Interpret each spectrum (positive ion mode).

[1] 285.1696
(55.0551 12) <C4H7+>; (57.0344 28) <C3H5O+>; (67.0550 20) <C5H7+>; (69.0343 15) <C4H5O+>; (79.0549 22) <C6H7+>; (81.0342 47) <C5H5O+>; (81.0705 24) <C6H9+>; (83.0862 16) <C6H11+>; (85.0290 100) <C4H5O2+>; (91.0548 21) <C7H7+ (loss of C8H18O5)>; (93.0704 14) <C7H9+ (loss of C8H16O5)>; (95.0497 19) <C6H7O+ (loss of C9H18O4)>; (97.0289 14) <C5H5O2+ (loss of C10H20O3)>; (105.0703 25) <C8H9+ (loss of C7H16O5)>; (119.0858 16) <C9H11+ (loss of C6H14O5)>; (127.0390 12) <C6H7O3+ (loss of C9H18O2)>; (145.0495 16) <C6H9O4+ (loss of C9H16O)>; (147.1169 12) <C11H15+ (loss of C4H10O5)>; (175.1118 12) <C12H15O+ (loss of C3H10O4)>; (193.1223 39) <C12H17O2+ (loss of C3H8O3)>; (211.1329 26) <C12H19O3+ (loss of C3H6O2)>; (285.1696 28) <C15H25O5+ (precursor)>.
ID: Likely formula C15H24O5 ([M+H]+, ion C15H25O5+). Likely class: Fatty Acyls. Energy setting: 27.5.
Structure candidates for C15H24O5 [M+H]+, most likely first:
  11% O=C(CCCCCCCc1ccco1)OCC(O)CO (in silico)
  10% CCC=CCC1C(=O)CCC1CC(=O)OCC(O)CO
  79% something else

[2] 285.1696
(55.0551 30) <C4H7+>; (57.0344 56) <C3H5O+>; (67.0551 47) <C5H7+>; (79.0550 46) <C6H7+>; (81.0342 100) <C5H5O+>; (81.0706 58) <C6H9+>; (83.0499 26) <C5H7O+>; (83.0862 36) <C6H11+>; (85.0291 96) <C4H5O2+>; (91.0549 55) <C7H7+ (loss of C8H18O5)>; (93.0705 32) <C7H9+ (loss of C8H16O5)>; (95.0498 44) <C6H7O+ (loss of C9H18O4)>; (95.0861 25) <C7H11+ (loss of C8H14O5)>; (105.0703 43) <C8H9+ (loss of C7H16O5)>; (119.0859 37) <C9H11+ (loss of C6H14O5)>; (131.0857 20) <C10H11+ (loss of C5H14O5)>; (147.1170 31) <C11H15+ (loss of C4H10O5)>; (157.1015 23) <C12H13+ (loss of C3H12O5)>; (175.1119 24) <C12H15O+ (loss of C3H10O4)>; (193.1225 80) <C12H17O2+ (loss of C3H8O3)>; (211.1331 53) <C12H19O3+ (loss of C3H6O2)>; (285.1693 47) <C15H25O5+ (precursor)>.
ID: Likely formula C15H24O5 ([M+H]+, ion C15H25O5+). Likely class: Fatty Acyls. Energy setting: 27.5.
Structure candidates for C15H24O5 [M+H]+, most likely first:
  11% O=C(CCCCCCCc1ccco1)OCC(O)CO (in silico)
  10% CCC=CCC1C(=O)CCC1CC(=O)OCC(O)CO
  79% something else

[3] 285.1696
(55.0551 27) <C4H7+>; (57.0344 50) <C3H5O+>; (67.0551 40) <C5H7+>; (79.0549 36) <C6H7+>; (81.0342 93) <C5H5O+>; (81.0706 50) <C6H9+>; (83.0498 17) <C5H7O+>; (83.0862 38) <C6H11+>; (85.0291 96) <C4H5O2+>; (91.0548 46) <C7H7+ (loss of C8H18O5)>; (93.0705 27) <C7H9+ (loss of C8H16O5)>; (95.0497 37) <C6H7O+ (loss of C9H18O4)>; (95.0861 17) <C7H11+ (loss of C8H14O5)>; (105.0703 36) <C8H9+ (loss of C7H16O5)>; (111.0809 21) <C7H11O+ (loss of C8H14O4)>; (119.0859 36) <C9H11+ (loss of C6H14O5)>; (147.1169 29) <C11H15+ (loss of C4H10O5)>; (157.1014 21) <C12H13+ (loss of C3H12O5)>; (175.1120 28) <C12H15O+ (loss of C3H10O4)>; (193.1224 100) <C12H17O2+ (loss of C3H8O3)>; (211.1329 73) <C12H19O3+ (loss of C3H6O2)>; (285.1695 53) <C15H25O5+ (precursor)>.
ID: Likely formula C15H24O5 ([M+H]+, ion C15H25O5+). Likely class: Fatty Acyls. Energy setting: 27.5.
Structure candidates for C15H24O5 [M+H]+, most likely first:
  11% O=C(CCCCCCCc1ccco1)OCC(O)CO (in silico)
  10% CCC=CCC1C(=O)CCC1CC(=O)OCC(O)CO
  79% something else

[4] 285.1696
(55.0551 30) <C4H7+>; (57.0344 56) <C3H5O+>; (67.0551 51) <C5H7+>; (79.0550 44) <C6H7+>; (81.0342 80) <C5H5O+>; (81.0706 63) <C6H9+>; (83.0862 37) <C6H11+>; (85.0291 100) <C4H5O2+>; (91.0548 57) <C7H7+ (loss of C8H18O5)>; (93.0704 37) <C7H9+ (loss of C8H16O5)>; (95.0497 35) <C6H7O+ (loss of C9H18O4)>; (95.0861 24) <C7H11+ (loss of C8H14O5)>; (105.0703 48) <C8H9+ (loss of C7H16O5)>; (119.0858 43) <C9H11+ (loss of C6H14O5)>; (131.0858 22) <C10H11+ (loss of C5H14O5)>; (133.1013 24) <C10H13+ (loss of C5H12O5)>; (147.1168 32) <C11H15+ (loss of C4H10O5)>; (157.1013 27) <C12H13+ (loss of C3H12O5)>; (175.1119 29) <C12H15O+ (loss of C3H10O4)>; (193.1225 91) <C12H17O2+ (loss of C3H8O3)>; (211.1327 56) <C12H19O3+ (loss of C3H6O2)>; (285.1691 51) <C15H25O5+ (precursor)>.
ID: Likely formula C15H24O5 ([M+H]+, ion C15H25O5+). Likely class: Fatty Acyls. Energy setting: 27.5.
Structure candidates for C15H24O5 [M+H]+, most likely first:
  11% O=C(CCCCCCCc1ccco1)OCC(O)CO (in silico)
  10% CCC=CCC1C(=O)CCC1CC(=O)OCC(O)CO
  79% something else

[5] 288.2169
(67.0549 21) <C5H7+>; (69.0707 24) <C5H9+>; (79.0549 21) <C6H7+>; (81.0707 35) <C6H9+>; (93.0705 29) <C7H9+ (loss of C8H21NO4)>; (95.0860 30) <C7H11+ (loss of C8H19NO4)>; (105.0703 21) <C8H9+ (loss of C7H21NO4)>; (107.0495 28) <C7H7O+ (loss of C8H23NO3)>; (107.0859 30) <C8H11+ (loss of C7H19NO4)>; (111.0447 21) <C6H7O2+ (loss of C9H23NO2)>; (119.0856 24) <C9H11+ (loss of C6H19NO4)>; (121.0292 23) <C7H5O2+ (loss of C8H25NO2)>; (123.0444 56) <C7H7O2+ (loss of C8H23NO2)>; (127.0393 35) <C6H7O3+ (loss of C9H23NO)>; (133.1013 21) <C10H13+ (loss of C5H17NO4)>; (135.0439 100) <C8H7O2+ (loss of C7H23NO2)>; (139.0391 39) <C7H7O3+ (loss of C8H23NO)>; (151.0389 30); (153.0181 46); (154.0218 29); (214.0590 23); (259.0575 23).
ID: Likely formula C15H26O4 ([M+NH4]+, ion C15H30NO4+). Energy setting: 27.5.

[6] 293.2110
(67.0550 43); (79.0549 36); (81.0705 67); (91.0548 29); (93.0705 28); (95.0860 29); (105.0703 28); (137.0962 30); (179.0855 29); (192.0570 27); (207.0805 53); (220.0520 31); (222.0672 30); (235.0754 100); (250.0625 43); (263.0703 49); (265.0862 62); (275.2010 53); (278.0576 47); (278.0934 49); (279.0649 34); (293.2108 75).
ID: Best ion formula, uncertain: C18H29O3+. Energy setting: 27.5.

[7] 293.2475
(55.0551 11) <C4H7+>; (67.0551 94) <C5H7+>; (69.0707 10) <C5H9+>; (79.0549 14) <C6H7+>; (81.0706 100) <C6H9+>; (83.0861 7) <C6H11+>; (91.0549 6) <C7H7+>; (93.0704 14) <C7H9+>; (95.0861 86) <C7H11+ (loss of C12H22O2)>; (105.0704 5) <C8H9+ (loss of C11H24O2)>; (107.0859 11) <C8H11+ (loss of C11H22O2)>; (109.1016 38) <C8H13+ (loss of C11H20O2)>; (121.1014 10) <C9H13+ (loss of C10H20O2)>; (123.1171 22) <C9H15+ (loss of C10H18O2)>; (131.0855 7) <C10H11+ (loss of C9H22O2)>; (135.1171 8) <C10H15+ (loss of C9H18O2)>; (137.1326 12) <C10H17+ (loss of C9H16O2)>; (151.1481 6) <C11H19+ (loss of C8H14O2)>; (173.1325 7); (243.2109 6) <C18H27+ (loss of CH6O2)>; (261.2213 9) <C18H29O+ (loss of CH4O)>; (293.2472 17) <C19H33O2+ (precursor)>.
ID: A weak lead: FA 18:3 methyl ester, C19H32O2, [M+H]+. Energy setting: 27.5.

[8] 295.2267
(53.0395 28) <C4H5+>; (55.0551 37) <C4H7+>; (67.0551 83) <C5H7+>; (69.0707 64) <C5H9+>; (79.0549 50) <C6H7+>; (81.0341 94) <C5H5O+>; (81.0705 76) <C6H9+>; (83.0499 18) <C5H7O+>; (83.0862 18) <C6H11+>; (91.0548 33) <C7H7+>; (93.0704 56) <C7H9+>; (95.0497 56) <C6H7O+>; (95.0859 32) <C7H11+>; (105.0703 53) <C8H9+ (loss of C10H22O3)>; (107.0859 40) <C8H11+ (loss of C10H20O3)>; (109.1013 24) <C8H13+ (loss of C10H18O3)>; (119.0858 20) <C9H11+ (loss of C9H20O3)>; (133.1014 23) <C10H13+ (loss of C8H18O3)>; (135.0804 22) <C9H11O+ (loss of C9H20O2)>; (147.1173 19) <C11H15+ (loss of C7H16O3)>; (151.1118 65) <C10H15O+ (loss of C8H16O2)>; (277.2162 100) <C18H29O2+ (loss of H2O)>.
ID: A weak lead: FA 18:3;O, C18H30O3, [M+H]+. Energy setting: 27.5.

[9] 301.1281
(55.0187 12) <C3H3O+>; (69.0343 15) <C4H5O+>; (85.0290 82) <C4H5O2+>; (91.0547 11) <C7H7+>; (97.0289 21) <C5H5O2+>; (121.0650 55) <C8H9O+ (loss of C6H12O6)>; (123.0443 15) <C7H7O2+ (loss of C7H14O5)>; (127.0392 15) <C6H7O3+ (loss of C8H14O4)>; (135.0441 35) <C8H7O2+ (loss of C6H14O5)>; (139.0390 100) <C7H7O3+ (loss of C7H14O4)>; (145.0495 16) <C6H9O4+ (loss of C8H12O3)>; (151.0390 92) <C8H7O3+ (loss of C6H14O4)>; (159.0803 18) <C11H11O+ (loss of C3H10O6)>; (163.0390 33) <C9H7O3+ (loss of C5H14O4)>; (175.0756 15) <C11H11O2+ (loss of C3H10O5)>; (177.0544 20); (181.0496 61) <C9H9O4+ (loss of C5H12O3)>; (187.0753 37) <C12H11O2+ (loss of C2H10O5)>; (205.0497 48) <C11H9O4+ (loss of C3H12O3)>; (205.0856 12) <C12H13O3+ (loss of C2H8O4)>; (235.0602 32) <C12H11O5+ (loss of C2H10O2)>; (247.0601 27).
ID: [M+H]+ of C14H20O7; a weak lead is Salidroside, OCC1OC(OCCc2ccc(O)cc2)C(O)C(O)C1O or something close to it. Energy setting: 27.5.
Structure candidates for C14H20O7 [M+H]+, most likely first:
  14% Salidroside, OCC1OC(OCCc2ccc(O)cc2)C(O)C(O)C1O
  86% something else

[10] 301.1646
(55.0188 33) <C3H3O+>; (55.0551 33) <C4H7+>; (57.0344 56) <C3H5O+>; (67.0551 27) <C5H7+>; (73.0292 17) <C3H5O2+>; (79.0550 30) <C6H7+>; (81.0706 23) <C6H9+>; (83.0498 20) <C5H7O+>; (91.0549 22) <C7H7+>; (93.0704 17) <C7H9+>; (95.0497 14) <C6H7O+>; (97.1017 20) <C7H13+>; (105.0703 16) <C8H9+ (loss of C7H16O6)>; (107.0860 15) <C8H11+ (loss of C7H14O6)>; (116.0471 41); (125.0964 21) <C8H13O+ (loss of C7H12O5)>; (129.0548 100) <C6H9O3+ (loss of C9H16O3)>; (143.0704 22) <C7H11O3+ (loss of C8H14O3)>; (157.0862 46) <C8H13O3+ (loss of C7H12O3)>; (171.1019 16) <C9H15O3+ (loss of C6H10O3)>; (189.1122 28) <C9H17O4+ (loss of C6H8O2)>; (301.1652 36) <C15H25O6+ (precursor)>.
ID: Likely formula C15H24O6 ([M+H]+, ion C15H25O6+). Energy setting: 27.5.
Structure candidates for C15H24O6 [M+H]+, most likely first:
  49% bis(oxiran-2-ylmethyl) nonanedioate, O=C(CCCCCCCC(=O)OCC1CO1)OCC1CO1
  5% 2-[[2,3-bis(oxiran-2-ylmethoxy)cyclohexyl]oxymethyl]oxirane, C1CC(OCC2CO2)C(OCC2CO2)C(OCC2CO2)C1
  46% something else

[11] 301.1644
(55.0187 35) <C3H3O+>; (55.0551 33) <C4H7+>; (57.0344 54) <C3H5O+>; (67.0551 28) <C5H7+>; (73.0292 16) <C3H5O2+>; (79.0549 29) <C6H7+>; (81.0706 21) <C6H9+>; (83.0499 18) <C5H7O+>; (91.0548 18) <C7H7+>; (93.0704 19) <C7H9+>; (95.0497 13) <C6H7O+>; (97.1017 20) <C7H13+>; (107.0860 13) <C8H11+ (loss of C7H14O6)>; (116.0471 45); (125.0963 21) <C8H13O+ (loss of C7H12O5)>; (129.0548 100) <C6H9O3+ (loss of C9H16O3)>; (143.0704 20) <C7H11O3+ (loss of C8H14O3)>; (157.0862 42) <C8H13O3+ (loss of C7H12O3)>; (171.1018 13) <C9H15O3+ (loss of C6H10O3)>; (189.1122 26) <C9H17O4+ (loss of C6H8O2)>; (227.1275 13) <C12H19O4+ (loss of C3H6O2)>; (301.1648 36) <C15H25O6+ (precursor)>.
ID: Likely formula C15H24O6 ([M+H]+, ion C15H25O6+). Energy setting: 27.5.
Structure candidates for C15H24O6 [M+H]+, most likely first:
  49% bis(oxiran-2-ylmethyl) nonanedioate, O=C(CCCCCCCC(=O)OCC1CO1)OCC1CO1
  5% 2-[[2,3-bis(oxiran-2-ylmethoxy)cyclohexyl]oxymethyl]oxirane, C1CC(OCC2CO2)C(OCC2CO2)C(OCC2CO2)C1
  46% something else

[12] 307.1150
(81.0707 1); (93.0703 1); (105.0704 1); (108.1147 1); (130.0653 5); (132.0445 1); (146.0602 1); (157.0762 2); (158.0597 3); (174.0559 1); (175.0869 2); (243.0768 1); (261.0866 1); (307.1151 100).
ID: Low-mass fragments fit 157.0762 C10H9N2+, 130.0653 C9H8N+, 105.0704 C8H9+, 93.0703 C7H9+. Possible markers: 130.0653 (indole methylene). Energy setting: 27.5.

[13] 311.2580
(55.0551 67) <C4H7+>; (57.0344 28) <C3H5O+>; (57.0708 34) <C4H9+>; (67.0551 11) <C5H7+>; (69.0707 81) <C5H9+>; (71.0863 21) <C5H11+>; (79.0549 7) <C6H7+>; (81.0706 13) <C6H9+>; (83.0862 63) <C6H11+>; (85.1018 8) <C6H13+>; (93.0704 9) <C7H9+>; (95.0860 10) <C7H11+>; (97.0652 6) <C6H9O+>; (97.1017 49) <C7H13+>; (107.0860 6) <C8H11+>; (111.0806 3); (111.1172 14) <C8H15+>; (121.1014 10) <C9H13+ (loss of C10H22O3)>; (125.1326 3); (135.1169 7) <C10H15+ (loss of C9H20O3)>; (149.1325 3); (311.2578 100) <C19H35O3+ (precursor)>.
ID: A weak lead: MG 16:1, C19H36O4, [M+H-H2O]+. Energy setting: 27.5.

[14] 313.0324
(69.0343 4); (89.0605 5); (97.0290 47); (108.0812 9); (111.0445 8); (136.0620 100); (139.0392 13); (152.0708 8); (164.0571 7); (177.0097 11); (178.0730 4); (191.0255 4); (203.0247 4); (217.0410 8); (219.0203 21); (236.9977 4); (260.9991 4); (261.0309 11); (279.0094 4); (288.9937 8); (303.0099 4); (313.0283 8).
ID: Low-mass fragments fit 152.0708 C8H10NO2+, 139.0392 C7H7O3+, 111.0445 C6H7O2+, 108.0812 C7H10N+, 97.0290 C5H5O2+. Energy setting: 27.5.

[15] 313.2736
(55.0551 10) <C4H7+>; (57.0344 25) <C3H5O+>; (57.0708 78) <C4H9+>; (67.0551 14) <C5H7+>; (69.0706 15) <C5H9+>; (71.0863 50) <C5H11+>; (81.0705 22) <C6H9+>; (83.0862 17) <C6H11+>; (85.1018 29) <C6H13+>; (89.0603 6); (93.0704 3); (95.0861 31) <C7H11+>; (97.1018 8) <C7H13+>; (103.0757 4) <C5H11O2+>; (109.1015 15) <C8H13+>; (123.1171 4) <C9H15+ (loss of C10H22O3)>; (239.2377 4) <C16H31O+ (loss of C3H6O2)>; (257.2472 8) <C16H33O2+ (loss of C3H4O)>; (313.2735 100) <C19H37O3+ (precursor)>.
ID: Likely the lipid MG 16:0 (C19H38O4, [M+H-H2O]+). Energy setting: 27.5.

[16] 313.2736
(55.0551 8) <C4H7+>; (57.0344 17) <C3H5O+>; (57.0708 62) <C4H9+>; (67.0551 13) <C5H7+>; (69.0708 10) <C5H9+>; (71.0863 36) <C5H11+>; (81.0706 18) <C6H9+>; (83.0862 13) <C6H11+>; (85.1018 21) <C6H13+>; (89.0603 3); (95.0861 23) <C7H11+>; (97.1017 5) <C7H13+>; (105.0703 2); (109.1016 9) <C8H13+>; (123.1170 4) <C9H15+ (loss of C10H22O3)>; (137.1326 2); (239.2374 3) <C16H31O+ (loss of C3H6O2)>; (255.0650 2); (256.0735 2); (257.2474 3) <C16H33O2+ (loss of C3H4O)>; (283.0593 3); (313.2737 100) <C19H37O3+ (precursor)>.
ID: Likely the lipid MG 16:0 (C19H38O4, [M+H-H2O]+). Energy setting: 27.5.

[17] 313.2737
(55.0551 11) <C4H7+>; (57.0344 24) <C3H5O+>; (57.0708 71) <C4H9+>; (67.0550 15) <C5H7+>; (69.0707 15) <C5H9+>; (71.0863 43) <C5H11+>; (81.0705 21) <C6H9+>; (83.0862 15) <C6H11+>; (85.1018 25) <C6H13+>; (89.0602 5); (95.0861 25) <C7H11+>; (97.1018 7) <C7H13+>; (109.1015 15) <C8H13+>; (123.1170 5) <C9H15+ (loss of C10H22O3)>; (199.0748 4); (210.0676 5); (225.0913 9); (239.2372 6) <C16H31O+ (loss of C3H6O2)>; (253.0854 12); (257.2473 8) <C16H33O2+ (loss of C3H4O)>; (298.0821 6); (313.2737 100) <C19H37O3+ (precursor)>.
ID: Likely the lipid MG 16:0 (C19H38O4, [M+H-H2O]+). Energy setting: 27.5.

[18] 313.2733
(55.0551 11) <C4H7+>; (57.0344 27) <C3H5O+>; (57.0707 73) <C4H9+>; (67.0550 18) <C5H7+>; (69.0706 14) <C5H9+>; (71.0863 45) <C5H11+>; (81.0705 23) <C6H9+>; (83.0861 16) <C6H11+>; (85.1018 26) <C6H13+>; (89.0601 4); (93.0704 4) <C7H9+>; (95.0861 30) <C7H11+>; (97.1016 7) <C7H13+>; (107.0859 4) <C8H11+>; (109.1015 16) <C8H13+>; (119.0861 4) <C9H11+ (loss of C10H26O3)>; (123.1171 7) <C9H15+ (loss of C10H22O3)>; (175.1480 6); (239.2366 6) <C16H31O+ (loss of C3H6O2)>; (253.0856 4); (257.2473 8) <C16H33O2+ (loss of C3H4O)>; (313.2753 100) <C19H37O3+ (precursor)>.
ID: Likely the lipid MG 16:0 (C19H38O4, [M+H-H2O]+). Energy setting: 27.5.

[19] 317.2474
(67.0550 5) <C5H7+>; (79.0549 10) <C6H7+>; (81.0705 13) <C6H9+>; (83.0498 6) <C5H7O+>; (93.0705 6) <C7H9+>; (95.0860 9) <C7H11+>; (97.0653 100) <C6H9O+>; (105.0703 6) <C8H9+>; (107.0860 6) <C8H11+>; (109.0652 86) <C7H9O+>; (109.1015 4) <C8H13+>; (119.0858 5) <C9H11+ (loss of C12H22O2)>; (121.1013 5) <C9H13+ (loss of C12H20O2)>; (123.0806 10) <C8H11O+ (loss of C13H22O)>; (133.1012 4) <C10H13+ (loss of C11H20O2)>; (145.1018 3); (149.1328 4); (203.1795 4); (273.2208 3); (281.2263 9) <C21H29+ (loss of 2 H2O)>; (299.2370 13) <C21H31O+ (loss of H2O)>; (317.2474 78) <C21H33O2+ (precursor)>.
ID: Tentatively 20-hydroxypregn-4-en-3-one, CC(O)C1CCC2C3CCC4=CC(=O)CCC4(C)C3CCC12C (C21H32O2, [M+H]+). Likely class: Steroids and steroid derivatives. Energy setting: 27.5.
Structure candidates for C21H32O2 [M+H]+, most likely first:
  56% 20-hydroxypregn-4-en-3-one, CC(O)C1CCC2C3CCC4=CC(=O)CCC4(C)C3CCC12C
  7% Calusterone, CC1CC2=CC(=O)CCC2(C)C2CCC3(C)C(CCC3(C)O)C12
  4% CC1CC2=CC(=O)CCC2(C)C2CCC3(C)C(O)CCC3C12C
  33% something else

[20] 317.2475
(67.0550 5) <C5H7+>; (69.0707 3); (79.0549 11) <C6H7+>; (81.0706 14) <C6H9+>; (83.0498 7) <C5H7O+>; (91.0547 4); (93.0704 7) <C7H9+>; (95.0861 11) <C7H11+>; (97.0653 100) <C6H9O+>; (105.0703 5) <C8H9+>; (107.0860 6) <C8H11+>; (109.0652 99) <C7H9O+>; (109.1015 5) <C8H13+>; (119.0858 5) <C9H11+ (loss of C12H22O2)>; (121.1014 6) <C9H13+ (loss of C12H20O2)>; (123.0807 10) <C8H11O+ (loss of C13H22O)>; (133.1012 4) <C10H13+ (loss of C11H20O2)>; (159.1169 3); (177.1275 4); (281.2261 6) <C21H29+ (loss of 2 H2O)>; (299.2370 8) <C21H31O+ (loss of H2O)>; (317.2474 38) <C21H33O2+ (precursor)>.
ID: Tentatively 20-hydroxypregn-4-en-3-one, CC(O)C1CCC2C3CCC4=CC(=O)CCC4(C)C3CCC12C (C21H32O2, [M+H]+). Energy setting: 27.5.
Structure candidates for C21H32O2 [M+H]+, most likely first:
  56% 20-hydroxypregn-4-en-3-one, CC(O)C1CCC2C3CCC4=CC(=O)CCC4(C)C3CCC12C
  7% Calusterone, CC1CC2=CC(=O)CCC2(C)C2CCC3(C)C(CCC3(C)O)C12
  4% CC1CC2=CC(=O)CCC2(C)C2CCC3(C)C(O)CCC3C12C
  33% something else

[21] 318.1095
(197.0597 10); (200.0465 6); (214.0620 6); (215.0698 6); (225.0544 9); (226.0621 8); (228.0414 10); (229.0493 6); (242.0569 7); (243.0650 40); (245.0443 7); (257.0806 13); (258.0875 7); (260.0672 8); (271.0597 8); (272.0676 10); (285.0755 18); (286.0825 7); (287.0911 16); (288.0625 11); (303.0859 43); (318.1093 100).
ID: Candidate ion formulas, none certain: C15H16N3O5+ (100% of fragment height). Losses from the precursor: C2H6O to 272.0676. Energy setting: 27.5.

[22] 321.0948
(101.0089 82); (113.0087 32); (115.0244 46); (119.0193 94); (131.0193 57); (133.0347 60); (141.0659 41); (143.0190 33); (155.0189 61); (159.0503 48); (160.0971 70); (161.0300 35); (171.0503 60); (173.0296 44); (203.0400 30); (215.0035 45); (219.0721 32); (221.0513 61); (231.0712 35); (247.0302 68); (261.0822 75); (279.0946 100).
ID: Low-mass fragments fit 160.0971 C7H14NO3+, 141.0659 C6H9N2O2+. Energy setting: 27.5.

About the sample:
Study organism: Schisandra chinensis
Instrument: Q Exactive
Dataset: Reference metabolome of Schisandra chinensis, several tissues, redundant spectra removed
